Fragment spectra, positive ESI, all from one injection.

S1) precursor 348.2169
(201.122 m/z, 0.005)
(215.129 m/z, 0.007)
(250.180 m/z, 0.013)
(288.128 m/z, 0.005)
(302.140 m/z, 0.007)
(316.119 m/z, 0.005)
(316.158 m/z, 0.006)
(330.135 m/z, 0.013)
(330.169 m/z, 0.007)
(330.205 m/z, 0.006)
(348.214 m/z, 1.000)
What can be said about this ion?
Composition C20H30NO4+; not identified further. A better scan would help confirm this. Retention 3.5 min.

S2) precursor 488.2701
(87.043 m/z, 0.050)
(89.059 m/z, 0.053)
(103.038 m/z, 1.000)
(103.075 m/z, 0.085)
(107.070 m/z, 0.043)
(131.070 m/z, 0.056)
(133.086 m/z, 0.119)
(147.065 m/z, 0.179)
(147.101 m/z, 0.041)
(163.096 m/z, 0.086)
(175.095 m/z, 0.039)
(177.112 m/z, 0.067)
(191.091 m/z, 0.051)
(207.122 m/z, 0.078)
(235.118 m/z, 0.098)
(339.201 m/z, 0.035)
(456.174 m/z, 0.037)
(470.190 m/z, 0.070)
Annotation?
Ion C20H42NO12+, likely [M+NH4]+ of C20H38O12; structure open. Likely class: Carboxylic acids and derivatives. Retention 3.6 min.
Ranked candidates for C20H38O12 [M+NH4]+: CCOC(=O)COCCOCCOCCOCCOCCOCCOCCOCC(=O)O (in silico), p=15% | COC(=O)CCOCCOCCOCCOCCOCCOCCOCCOCC(=O)O, p=13% | COC(=O)COCCOCCOCCOCCOCCOCCOCCOCC(=O)OC, p=4% | CC(=O)OCCOCCOCCOCCOCCOCCOCCOCCOCC(=O)O, p=3% | none of these, p=65%
Peak assignments: m/z 87.043 C4H7O2+ | m/z 89.059 C4H9O2+ | m/z 103.038 C4H7O3+ | m/z 103.075 C5H11O2+ | m/z 107.070 C4H11O3+ | m/z 131.070 C6H11O3+ | m/z 133.086 C6H13O3+ | m/z 147.065 C6H11O4+ | m/z 147.101 C7H15O3+ | m/z 163.096 C7H15O4+ | m/z 177.112 C8H17O4+ | m/z 191.091 C8H15O5+ | m/z 207.122 C9H19O5+

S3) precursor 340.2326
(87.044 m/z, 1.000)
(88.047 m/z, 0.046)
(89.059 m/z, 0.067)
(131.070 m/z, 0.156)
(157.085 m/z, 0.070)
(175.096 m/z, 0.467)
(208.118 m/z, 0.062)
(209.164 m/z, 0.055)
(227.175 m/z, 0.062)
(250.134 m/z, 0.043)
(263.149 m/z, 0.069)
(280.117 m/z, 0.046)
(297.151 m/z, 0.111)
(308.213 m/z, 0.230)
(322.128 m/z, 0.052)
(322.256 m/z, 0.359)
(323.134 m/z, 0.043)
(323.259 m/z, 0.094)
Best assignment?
Ion formula probably C15H34NO7+. Retention 3.6 min.
Peak assignments: m/z 87.044 C4H7O2+ | m/z 89.059 C4H9O2+ | m/z 131.070 C6H11O3+ | m/z 157.085 C8H13O3+ | m/z 175.096 C8H15O4+ | m/z 263.149 C12H23O6+ loss of C3H11NO

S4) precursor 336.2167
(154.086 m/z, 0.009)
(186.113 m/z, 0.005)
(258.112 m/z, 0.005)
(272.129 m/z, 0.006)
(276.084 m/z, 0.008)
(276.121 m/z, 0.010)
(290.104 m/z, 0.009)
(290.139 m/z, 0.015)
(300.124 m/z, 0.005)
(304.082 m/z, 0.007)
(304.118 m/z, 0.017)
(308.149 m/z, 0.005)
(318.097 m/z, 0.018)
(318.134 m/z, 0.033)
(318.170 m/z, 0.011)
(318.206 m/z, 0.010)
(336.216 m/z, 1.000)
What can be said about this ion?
Likely calcium adduct ion: CaC13H34N3O4+. Retention 3.6 min.

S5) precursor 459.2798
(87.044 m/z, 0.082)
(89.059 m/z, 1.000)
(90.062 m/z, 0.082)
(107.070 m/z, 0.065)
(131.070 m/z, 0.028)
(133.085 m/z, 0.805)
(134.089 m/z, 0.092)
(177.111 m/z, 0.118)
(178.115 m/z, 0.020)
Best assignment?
Likely decaethylene glycol, OCCOCCOCCOCCOCCOCCOCCOCCOCCOCCO (C20H42O11, [M+H]+). Likely class: Organooxygen compounds. Retention 3.7 min.
Ranked candidates for C20H42O11 [M+H]+: decaethylene glycol, OCCOCCOCCOCCOCCOCCOCCOCCOCCOCCO, p=71% | none of these, p=29%
Peak assignments: m/z 87.044 C4H7O2+ | m/z 89.059 C4H9O2+ (piece *CCOCCO) | m/z 107.070 C4H11O3+ (piece *OCCOCCO) | m/z 133.085 C6H13O3+ (piece *CCOCCOCCO) | m/z 177.111 C8H17O4+ (piece *CCOCCOCCOCCO)

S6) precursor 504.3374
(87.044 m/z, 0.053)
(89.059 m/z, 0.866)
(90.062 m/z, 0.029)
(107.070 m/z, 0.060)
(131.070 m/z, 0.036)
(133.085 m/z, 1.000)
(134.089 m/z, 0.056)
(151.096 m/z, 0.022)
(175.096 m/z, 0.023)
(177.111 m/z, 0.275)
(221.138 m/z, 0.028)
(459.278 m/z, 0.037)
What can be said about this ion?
[M+NH4]+ of C22H46O11; best candidate, uncertain: CCOCCOCCOCCOCCOCCOCCOCCOCCOCCOCCO. Likely class: Organooxygen compounds. Retention 3.7 min.
Ranked candidates for C22H46O11 [M+NH4]+: CCOCCOCCOCCOCCOCCOCCOCCOCCOCCOCCO, p=64% | OCCOCCOCCOCCOCCCCOCCOCCOCCOCCOCCO, p=3% | none of these, p=33%
Peak assignments: m/z 87.044 C4H7O2+ | m/z 89.059 C4H9O2+ | m/z 107.070 C4H11O3+ | m/z 133.085 C6H13O3+ | m/z 177.111 C8H17O4+

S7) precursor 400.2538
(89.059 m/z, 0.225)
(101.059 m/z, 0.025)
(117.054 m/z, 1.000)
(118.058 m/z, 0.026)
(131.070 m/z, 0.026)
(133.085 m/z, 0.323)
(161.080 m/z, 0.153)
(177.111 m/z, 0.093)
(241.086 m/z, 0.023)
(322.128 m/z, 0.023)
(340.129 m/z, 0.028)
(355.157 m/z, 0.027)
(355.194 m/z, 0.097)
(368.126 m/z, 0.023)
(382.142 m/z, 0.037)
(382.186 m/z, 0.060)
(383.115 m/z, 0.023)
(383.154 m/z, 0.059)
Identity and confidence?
Ion C17H38NO9+, likely [M+NH4]+ of C17H34O9; structure open. Likely class: Carboxylic acids and derivatives. Retention 3.7 min.
Ranked candidates for C17H34O9 [M+NH4]+: CCOCCOCCOCCOCCOCCOCCOCC(=O)OC, p=50% | CCOC(=O)CCOCCOCCOCCOCCOCCOCCO, p=14% | none of these, p=36%
Peak assignments: m/z 89.059 C4H9O2+ | m/z 117.054 C5H9O3+ | m/z 133.085 C6H13O3+ | m/z 161.080 C7H13O4+ | m/z 177.111 C8H17O4+ | m/z 355.194 C15H31O9+ loss of C2H7N

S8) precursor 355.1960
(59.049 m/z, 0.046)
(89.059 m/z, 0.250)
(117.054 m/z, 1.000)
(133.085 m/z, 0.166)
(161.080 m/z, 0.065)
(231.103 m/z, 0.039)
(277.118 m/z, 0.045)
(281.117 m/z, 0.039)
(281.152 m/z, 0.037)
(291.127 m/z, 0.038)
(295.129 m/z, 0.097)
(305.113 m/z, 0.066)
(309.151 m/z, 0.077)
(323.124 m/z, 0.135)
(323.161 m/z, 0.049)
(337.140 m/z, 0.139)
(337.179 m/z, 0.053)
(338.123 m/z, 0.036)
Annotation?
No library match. Formula candidates: C15H31O9+ (40% of fragment height). Small ions: 161.080 C7H13O4+, 133.085 C6H13O3+, 117.054 C5H9O3+, 89.059 C4H9O2+. Commonly read as 133.085 (polyethylene glycol unit), 89.059 (polyethylene glycol unit), though other structures fit. Retention 3.7 min.

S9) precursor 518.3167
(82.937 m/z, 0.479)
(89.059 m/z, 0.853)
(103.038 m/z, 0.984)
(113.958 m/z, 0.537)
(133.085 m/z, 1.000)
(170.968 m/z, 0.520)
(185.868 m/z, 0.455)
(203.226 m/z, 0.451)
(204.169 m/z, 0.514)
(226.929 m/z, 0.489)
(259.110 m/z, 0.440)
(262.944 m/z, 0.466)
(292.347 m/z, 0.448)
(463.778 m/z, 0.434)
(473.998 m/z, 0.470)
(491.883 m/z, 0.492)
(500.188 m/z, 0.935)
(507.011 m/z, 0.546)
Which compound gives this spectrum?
Composition C22H48NO12+; not identified further. A better scan would help confirm this. Retention 3.7 min.

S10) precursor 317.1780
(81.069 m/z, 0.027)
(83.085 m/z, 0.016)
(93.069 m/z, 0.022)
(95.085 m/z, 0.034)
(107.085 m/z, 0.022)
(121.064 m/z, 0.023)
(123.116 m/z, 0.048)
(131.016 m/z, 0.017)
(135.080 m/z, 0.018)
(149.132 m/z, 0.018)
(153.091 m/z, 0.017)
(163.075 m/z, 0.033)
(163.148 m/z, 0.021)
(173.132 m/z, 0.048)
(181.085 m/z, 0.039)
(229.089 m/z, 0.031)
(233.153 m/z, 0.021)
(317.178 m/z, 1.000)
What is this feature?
Ion formula probably C16H29O4S+. Another ion of the same compound would help confirm this. Retention 3.8 min.
Peak assignments: m/z 81.069 C6H9+ | m/z 83.085 C6H11+ | m/z 93.069 C7H9+ | m/z 95.085 C7H11+ | m/z 107.085 C8H11+ | m/z 121.064 C8H9O+ | m/z 123.116 C9H15+ | m/z 131.016 C5H7O2S+ | m/z 135.080 C9H11O+ | m/z 149.132 C11H17+ | m/z 153.091 C9H13O2+ | m/z 163.075 C10H11O2+ | m/z 163.148 C12H19+ | m/z 173.132 C13H17+ | m/z 181.085 C10H13O3+ | m/z 229.089 C11H17O3S+ loss of C5H12O | m/z 233.153 C15H21O2+ loss of CH8O2S | m/z 317.178 C16H29O4S+ precursor

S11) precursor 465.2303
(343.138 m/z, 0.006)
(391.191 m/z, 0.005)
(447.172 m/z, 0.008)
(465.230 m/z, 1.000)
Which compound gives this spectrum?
Ion formula probably C19H38NaO11+. Another ion of the same compound would help confirm this. Retention 3.9 min.

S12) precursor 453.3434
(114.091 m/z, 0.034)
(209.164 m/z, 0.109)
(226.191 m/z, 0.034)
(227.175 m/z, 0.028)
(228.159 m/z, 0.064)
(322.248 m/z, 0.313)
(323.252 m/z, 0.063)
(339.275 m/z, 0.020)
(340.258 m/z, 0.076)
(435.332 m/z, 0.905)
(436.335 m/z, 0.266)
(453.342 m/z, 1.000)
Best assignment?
[M+H]+ of C24H44N4O4; best candidate, uncertain: O=C1CCCCCNC(=O)CCCCCNC(=O)CCCCCNC(=O)CCCCCN1. Likely class: Lactams. Retention 3.9 min.
Ranked candidates for C24H44N4O4 [M+H]+: O=C1CCCCCNC(=O)CCCCCNC(=O)CCCCCNC(=O)CCCCCN1, p=65% | none of these, p=35%
Peak assignments: m/z 209.164 C12H21N2O+ | m/z 228.159 C12H22NO3+ | m/z 322.248 C18H32N3O2+ | m/z 340.258 C18H34N3O3+ | m/z 435.332 C24H43N4O3+ loss of H2O | m/z 453.342 C24H45N4O4+ precursor

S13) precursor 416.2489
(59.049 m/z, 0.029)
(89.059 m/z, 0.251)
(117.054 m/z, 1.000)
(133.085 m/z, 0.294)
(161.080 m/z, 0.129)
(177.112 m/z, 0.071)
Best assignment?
Likely COC(=O)COCCOCCOCCOCCOCCOCCOCCO (C17H34O10, [M+NH4]+). Likely class: Carboxylic acids and derivatives. Retention 3.9 min.
Ranked candidates for C17H34O10 [M+NH4]+: COC(=O)COCCOCCOCCOCCOCCOCCOCCO, p=70% | O=C(O)CCOCCOCCOCCOCCOCCOCCOCCO, p=4% | none of these, p=26%
Peak assignments: m/z 89.059 C4H9O2+ (piece *CCOCCO) | m/z 117.054 C5H9O3+ | m/z 133.085 C6H13O3+ (piece *CCOCCOCCO) | m/z 161.080 C7H13O4+ | m/z 177.112 C8H17O4+ (piece *CCOCCOCCOCCO)

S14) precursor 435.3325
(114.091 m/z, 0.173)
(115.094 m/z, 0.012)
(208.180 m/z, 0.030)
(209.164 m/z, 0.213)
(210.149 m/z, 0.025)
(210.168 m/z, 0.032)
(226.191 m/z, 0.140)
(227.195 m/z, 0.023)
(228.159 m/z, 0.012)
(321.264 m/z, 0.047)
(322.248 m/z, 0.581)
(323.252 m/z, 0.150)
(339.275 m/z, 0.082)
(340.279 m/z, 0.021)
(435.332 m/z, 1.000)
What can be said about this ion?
Ion formula probably C24H43N4O3+. Retention 3.9 min.
Peak assignments: m/z 114.091 C6H12NO+ | m/z 208.180 C12H22N3+ | m/z 209.164 C12H21N2O+ | m/z 210.149 C12H20NO2+ | m/z 226.191 C12H24N3O+ | m/z 321.264 C18H33N4O+ | m/z 322.248 C18H32N3O2+ | m/z 339.275 C18H35N4O2+ loss of C6H8O | m/z 435.332 C24H43N4O3+ precursor

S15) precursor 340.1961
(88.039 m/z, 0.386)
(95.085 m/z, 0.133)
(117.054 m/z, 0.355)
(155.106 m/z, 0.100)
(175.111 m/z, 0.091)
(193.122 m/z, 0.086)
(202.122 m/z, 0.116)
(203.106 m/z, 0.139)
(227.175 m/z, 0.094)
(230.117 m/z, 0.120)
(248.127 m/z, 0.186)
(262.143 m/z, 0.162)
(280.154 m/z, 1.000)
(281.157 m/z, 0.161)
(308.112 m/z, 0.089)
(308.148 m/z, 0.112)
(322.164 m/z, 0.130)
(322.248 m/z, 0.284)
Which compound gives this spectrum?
Ion formula probably C14H30NO8+. A better scan would help confirm this. Retention 4.0 min.

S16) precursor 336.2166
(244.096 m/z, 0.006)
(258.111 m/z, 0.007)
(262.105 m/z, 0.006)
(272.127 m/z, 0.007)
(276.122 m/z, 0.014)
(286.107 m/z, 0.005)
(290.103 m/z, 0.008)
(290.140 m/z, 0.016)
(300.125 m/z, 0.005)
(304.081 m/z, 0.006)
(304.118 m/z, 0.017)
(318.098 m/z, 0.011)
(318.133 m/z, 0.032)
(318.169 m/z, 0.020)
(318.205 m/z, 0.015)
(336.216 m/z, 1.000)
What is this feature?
Likely calcium adduct ion: CaC13H34N3O4+. Retention 4.0 min.

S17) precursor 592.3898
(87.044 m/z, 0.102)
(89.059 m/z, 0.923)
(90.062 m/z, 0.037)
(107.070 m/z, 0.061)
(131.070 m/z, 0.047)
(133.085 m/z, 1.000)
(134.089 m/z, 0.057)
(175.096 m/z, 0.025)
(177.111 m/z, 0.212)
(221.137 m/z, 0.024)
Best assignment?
Ion C26H58NO13+, likely [M+NH4]+ of C26H54O13; structure open. Likely class: Organooxygen compounds. Retention 4.0 min.
Ranked candidates for C26H54O13 [M+NH4]+: CCOCCOCCOCCOCCOCCOCCOCCOCCOCCOCCOCCOCCO, p=43% | OCCOCCOCCOCCOCCOCCCCOCCOCCOCCOCCOCCOCCO, p=5% | none of these, p=52%
Peak assignments: m/z 87.044 C4H7O2+ | m/z 89.059 C4H9O2+ | m/z 107.070 C4H11O3+ | m/z 131.070 C6H11O3+ | m/z 133.085 C6H13O3+ | m/z 177.111 C8H17O4+

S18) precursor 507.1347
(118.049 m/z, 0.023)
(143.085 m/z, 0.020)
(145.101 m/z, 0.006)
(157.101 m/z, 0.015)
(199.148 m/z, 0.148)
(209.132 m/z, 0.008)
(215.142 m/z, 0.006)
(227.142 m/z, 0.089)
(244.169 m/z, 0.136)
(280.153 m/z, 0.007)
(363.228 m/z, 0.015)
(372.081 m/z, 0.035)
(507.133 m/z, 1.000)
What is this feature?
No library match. Formula: undetermined. Small ions: 157.101 C12H13+, 143.085 C11H11+, 118.049 C4H8NO3+. Retention 4.0 min.

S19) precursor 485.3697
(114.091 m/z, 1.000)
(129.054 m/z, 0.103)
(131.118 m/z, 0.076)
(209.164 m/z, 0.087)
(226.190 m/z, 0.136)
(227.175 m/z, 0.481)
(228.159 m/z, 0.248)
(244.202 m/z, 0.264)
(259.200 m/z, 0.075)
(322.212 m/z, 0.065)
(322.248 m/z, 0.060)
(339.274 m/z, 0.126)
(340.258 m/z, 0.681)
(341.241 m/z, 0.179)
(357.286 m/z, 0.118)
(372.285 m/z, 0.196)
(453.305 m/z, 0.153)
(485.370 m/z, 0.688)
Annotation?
Ion C25H49N4O5+, likely [M+H]+ of C25H48N4O5; structure open. Retention 4.1 min.
Peak assignments: m/z 114.091 C6H12NO+ | m/z 129.054 C6H9O3+ | m/z 131.118 C6H15N2O+ | m/z 209.164 C12H21N2O+ | m/z 226.190 C12H24N3O+ | m/z 227.175 C12H23N2O2+ | m/z 228.159 C12H22NO3+ | m/z 244.202 C12H26N3O2+ | m/z 259.200 C13H27N2O3+ | m/z 322.248 C18H32N3O2+ | m/z 339.274 C18H35N4O2+ | m/z 340.258 C18H34N3O3+ | m/z 341.241 C18H33N2O4+ | m/z 372.285 C19H38N3O4+ | m/z 485.370 C25H49N4O5+ precursor

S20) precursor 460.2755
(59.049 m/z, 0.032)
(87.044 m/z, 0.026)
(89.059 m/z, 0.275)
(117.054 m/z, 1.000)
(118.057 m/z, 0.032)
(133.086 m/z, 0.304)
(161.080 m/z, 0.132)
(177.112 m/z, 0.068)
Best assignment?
Likely COC(=O)COCCOCCOCCOCCOCCOCCOCCOCCO (C19H38O11, [M+NH4]+). Likely class: Carboxylic acids and derivatives. Retention 4.1 min.
Ranked candidates for C19H38O11 [M+NH4]+: COC(=O)COCCOCCOCCOCCOCCOCCOCCOCCO, p=74% | O=C(O)CCOCCOCCOCCOCCOCCOCCOCCOCCO, p=5% | none of these, p=21%
Peak assignments: m/z 89.059 C4H9O2+ (piece *CCOCCO) | m/z 117.054 C5H9O3+ | m/z 133.086 C6H13O3+ (piece *CCOCCOCCO) | m/z 161.080 C7H13O4+ | m/z 177.112 C8H17O4+ (piece *CCOCCOCCOCCO)

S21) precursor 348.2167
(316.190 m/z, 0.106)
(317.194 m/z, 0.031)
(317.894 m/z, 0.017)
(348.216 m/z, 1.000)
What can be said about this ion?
Ion formula probably C20H30NO4+. Retention 4.2 min.
Peak assignments: m/z 316.190 C19H26NO3+ loss of CH4O | m/z 348.216 C20H30NO4+ precursor

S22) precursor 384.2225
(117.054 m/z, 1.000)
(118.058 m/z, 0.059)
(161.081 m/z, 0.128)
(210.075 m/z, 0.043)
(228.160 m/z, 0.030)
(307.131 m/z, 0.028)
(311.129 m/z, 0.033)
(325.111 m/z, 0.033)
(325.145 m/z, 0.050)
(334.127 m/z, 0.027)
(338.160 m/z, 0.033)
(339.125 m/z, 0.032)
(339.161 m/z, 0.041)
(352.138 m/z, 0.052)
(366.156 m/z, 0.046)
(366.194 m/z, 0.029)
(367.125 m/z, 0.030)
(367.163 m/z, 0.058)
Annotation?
Ion C16H34NO9+, likely [M+NH4]+ of C16H30O9; structure open. Retention 4.3 min.
Ranked candidates for C16H30O9 [M+NH4]+: CCOC(=O)CCOCCOCCOCCOCCOCC(=O)OC, p=48% | none of these, p=52%
Peak assignments: m/z 117.054 C5H9O3+ | m/z 161.081 C7H13O4+ | m/z 210.075 C10H12NO4+

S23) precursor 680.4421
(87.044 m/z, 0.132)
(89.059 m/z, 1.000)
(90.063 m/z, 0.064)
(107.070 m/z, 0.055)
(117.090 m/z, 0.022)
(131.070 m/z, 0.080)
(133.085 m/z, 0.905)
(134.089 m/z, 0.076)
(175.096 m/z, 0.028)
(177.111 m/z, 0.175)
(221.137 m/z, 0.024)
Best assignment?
Ion C30H66NO15+, likely [M+NH4]+ of C30H62O15; structure open. Retention 4.3 min.
Ranked candidates for C30H62O15 [M+NH4]+: CCOCCOCCOCCOCCOCCOCCOCCOCCOCCOCCOCCOCCOCCOCCO, p=43% | OCCOCCOCCOCCOCCOCCOCCCCOCCOCCOCCOCCOCCOCCOCCO, p=17% | none of these, p=40%
Peak assignments: m/z 87.044 C4H7O2+ | m/z 89.059 C4H9O2+ | m/z 107.070 C4H11O3+ | m/z 131.070 C6H11O3+ | m/z 133.085 C6H13O3+ | m/z 177.111 C8H17O4+

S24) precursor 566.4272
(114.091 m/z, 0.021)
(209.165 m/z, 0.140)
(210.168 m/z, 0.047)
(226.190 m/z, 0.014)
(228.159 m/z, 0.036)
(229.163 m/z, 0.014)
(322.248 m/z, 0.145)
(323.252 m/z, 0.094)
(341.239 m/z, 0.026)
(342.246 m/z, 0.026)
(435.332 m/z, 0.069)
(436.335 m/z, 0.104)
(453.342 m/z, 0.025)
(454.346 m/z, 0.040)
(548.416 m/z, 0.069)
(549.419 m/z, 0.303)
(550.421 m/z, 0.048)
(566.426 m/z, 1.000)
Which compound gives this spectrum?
Ion C30H56N5O5+, likely [M+H]+ of C30H55N5O5; structure open. A better scan would help confirm this. Retention 4.3 min.
Ranked candidates for C30H55N5O5 [M+H]+: O=C1CCCCCNC(=O)CCCCCNC(=O)CCCCCNC(=O)CCCCCNC(=O)CCCCCN1, p=32% | none of these, p=68%
Peak assignments: m/z 114.091 C6H12NO+ | m/z 209.165 C12H21N2O+ | m/z 226.190 C12H24N3O+ | m/z 228.159 C12H22NO3+ | m/z 322.248 C18H32N3O2+ | m/z 323.252 C15H35N2O5+ | m/z 435.332 C24H43N4O3+ | m/z 453.342 C24H45N4O4+ | m/z 548.416 C30H54N5O4+ loss of H2O | m/z 566.426 C30H56N5O5+ precursor

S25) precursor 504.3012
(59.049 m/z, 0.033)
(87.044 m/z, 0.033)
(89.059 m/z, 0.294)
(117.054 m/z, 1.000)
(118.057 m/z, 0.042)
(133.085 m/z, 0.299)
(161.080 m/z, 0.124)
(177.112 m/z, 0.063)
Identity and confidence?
Likely COC(=O)COCCOCCOCCOCCOCCOCCOCCOCCOCCO (C21H42O12, [M+NH4]+). Retention 4.3 min.
Ranked candidates for C21H42O12 [M+NH4]+: COC(=O)COCCOCCOCCOCCOCCOCCOCCOCCOCCO, p=79% | none of these, p=21%
Peak assignments: m/z 89.059 C4H9O2+ (piece *CCOCCO) | m/z 117.054 C5H9O3+ | m/z 133.085 C6H13O3+ (piece *CCOCCOCCO) | m/z 161.080 C7H13O4+ | m/z 177.112 C8H17O4+ (piece *CCOCCOCCOCCO)

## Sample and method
Source given for the study: environmental samples
Instrument: LTQ Orbitrap Elite
Run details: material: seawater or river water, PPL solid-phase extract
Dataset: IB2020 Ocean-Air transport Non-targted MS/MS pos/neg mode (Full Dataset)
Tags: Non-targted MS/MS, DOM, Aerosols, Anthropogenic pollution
